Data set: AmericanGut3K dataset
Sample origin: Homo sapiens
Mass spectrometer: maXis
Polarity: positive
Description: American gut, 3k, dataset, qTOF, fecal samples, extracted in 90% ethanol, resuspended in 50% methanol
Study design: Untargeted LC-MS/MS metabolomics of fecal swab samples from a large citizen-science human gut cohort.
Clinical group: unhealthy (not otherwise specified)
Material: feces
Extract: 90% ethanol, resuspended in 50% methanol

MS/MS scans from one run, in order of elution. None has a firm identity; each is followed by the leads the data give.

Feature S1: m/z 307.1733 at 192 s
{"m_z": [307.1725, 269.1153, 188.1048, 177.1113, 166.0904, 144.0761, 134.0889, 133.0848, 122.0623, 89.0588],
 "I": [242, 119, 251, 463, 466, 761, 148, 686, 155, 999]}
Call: By mass alone: 89.0588 C4H9O2+.

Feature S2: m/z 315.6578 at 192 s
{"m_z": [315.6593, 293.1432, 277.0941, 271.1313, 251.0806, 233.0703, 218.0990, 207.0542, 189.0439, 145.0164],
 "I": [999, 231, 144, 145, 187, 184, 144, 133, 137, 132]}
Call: Not annotated.

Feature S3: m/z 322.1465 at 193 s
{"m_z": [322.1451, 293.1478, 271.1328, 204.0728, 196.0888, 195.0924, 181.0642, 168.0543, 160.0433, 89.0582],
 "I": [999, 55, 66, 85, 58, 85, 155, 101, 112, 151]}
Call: Unknown.

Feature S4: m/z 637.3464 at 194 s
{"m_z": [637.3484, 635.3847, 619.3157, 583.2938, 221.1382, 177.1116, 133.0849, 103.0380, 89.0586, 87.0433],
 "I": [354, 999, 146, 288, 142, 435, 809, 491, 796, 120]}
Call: By mass alone: 103.0380 C4H7O3+, 89.0586 C4H9O2+, 87.0433 C4H7O2+.

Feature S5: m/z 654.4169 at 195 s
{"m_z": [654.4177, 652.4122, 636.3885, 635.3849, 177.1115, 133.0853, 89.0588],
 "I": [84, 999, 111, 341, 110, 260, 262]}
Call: Tentatively HO-PEG14-OH, OCCOCCOCCOCCOCCOCCOCCOCCOCCOCCOCCOCCOCCOCCO (C28H58O15, [M+NH4]+). What was isolated is the M+2 isotope of that ion. Confidence 0.70.

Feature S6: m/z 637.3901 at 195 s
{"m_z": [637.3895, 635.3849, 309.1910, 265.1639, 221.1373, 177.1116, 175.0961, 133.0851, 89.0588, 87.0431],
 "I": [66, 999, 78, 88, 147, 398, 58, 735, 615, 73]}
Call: Tentatively HO-PEG14-OH, OCCOCCOCCOCCOCCOCCOCCOCCOCCOCCOCCOCCOCCOCCO (C28H58O15, [M+H]+). Class: Organooxygen compounds. What was isolated is the M+2 isotope of that ion. Confidence 0.57.

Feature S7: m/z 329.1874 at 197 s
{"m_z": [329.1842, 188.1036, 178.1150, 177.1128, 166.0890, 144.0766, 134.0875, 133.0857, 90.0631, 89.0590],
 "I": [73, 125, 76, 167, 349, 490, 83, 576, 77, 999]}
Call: Likely labetalol, CC(CCc1ccccc1)NCC(O)c1ccc(O)c(C(N)=O)c1 (C19H24N2O3, [M+H]+). Class: Benzene and substituted derivatives. A better scan would help confirm this. Confidence 0.84.
Candidates for C19H24N2O3 [M+H]+, with the chance of each: labetalol, CC(CCc1ccccc1)NCC(O)c1ccc(O)c(C(N)=O)c1 0.84; not listed 0.16

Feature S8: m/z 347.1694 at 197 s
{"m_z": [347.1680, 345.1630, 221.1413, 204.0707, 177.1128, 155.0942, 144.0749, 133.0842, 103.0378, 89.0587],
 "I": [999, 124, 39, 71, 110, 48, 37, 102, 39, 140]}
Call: Ion formula probably C16H27O8+. A better scan would help confirm this.

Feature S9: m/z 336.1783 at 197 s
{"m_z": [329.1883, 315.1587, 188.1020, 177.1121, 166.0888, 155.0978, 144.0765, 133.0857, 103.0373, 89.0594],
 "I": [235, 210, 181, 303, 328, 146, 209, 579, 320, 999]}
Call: By mass alone: 89.0594 C4H9O2+.

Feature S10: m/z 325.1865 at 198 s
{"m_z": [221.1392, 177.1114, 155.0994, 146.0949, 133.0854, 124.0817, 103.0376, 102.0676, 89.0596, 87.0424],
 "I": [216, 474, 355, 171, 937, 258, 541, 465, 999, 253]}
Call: Formula candidates: C14H29O8+ (score 0.76, explains 48%); C15H25N4O4+ (score 0.15, explains 76%). If right, neutral C14H28O8, [M+H]+. Under C14H29O8+: assigned ions: 103.0376 C4H7O3+, 89.0596 C4H9O2+.

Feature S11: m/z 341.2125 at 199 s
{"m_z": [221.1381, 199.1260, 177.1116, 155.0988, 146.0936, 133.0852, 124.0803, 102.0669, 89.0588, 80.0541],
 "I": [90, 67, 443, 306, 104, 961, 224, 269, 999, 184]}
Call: By mass alone: 89.0588 C4H9O2+.

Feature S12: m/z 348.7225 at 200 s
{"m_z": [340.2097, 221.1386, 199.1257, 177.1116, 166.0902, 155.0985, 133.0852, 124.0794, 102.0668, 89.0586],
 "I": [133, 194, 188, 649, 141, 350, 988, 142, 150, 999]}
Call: By mass alone: 89.0586 C4H9O2+.

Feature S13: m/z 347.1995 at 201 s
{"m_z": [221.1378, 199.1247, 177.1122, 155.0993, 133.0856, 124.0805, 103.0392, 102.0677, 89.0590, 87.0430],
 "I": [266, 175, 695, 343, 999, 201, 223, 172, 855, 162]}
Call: Probably not a sample metabolite as such: magnesium adduct ion, MgC18H31N2OS+. Confidence 0.64.

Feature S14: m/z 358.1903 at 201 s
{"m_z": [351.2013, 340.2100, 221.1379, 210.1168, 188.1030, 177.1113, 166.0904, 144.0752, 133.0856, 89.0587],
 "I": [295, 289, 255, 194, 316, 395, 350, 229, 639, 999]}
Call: Ion formula probably C20H25FN3O2+. Possibly formed in the source.

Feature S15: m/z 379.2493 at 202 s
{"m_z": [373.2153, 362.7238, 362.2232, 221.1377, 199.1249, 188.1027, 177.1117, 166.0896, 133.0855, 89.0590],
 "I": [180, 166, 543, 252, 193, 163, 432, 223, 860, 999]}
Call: Ion formula probably C22H35O5+. A better scan would help confirm this. Confidence 0.70.
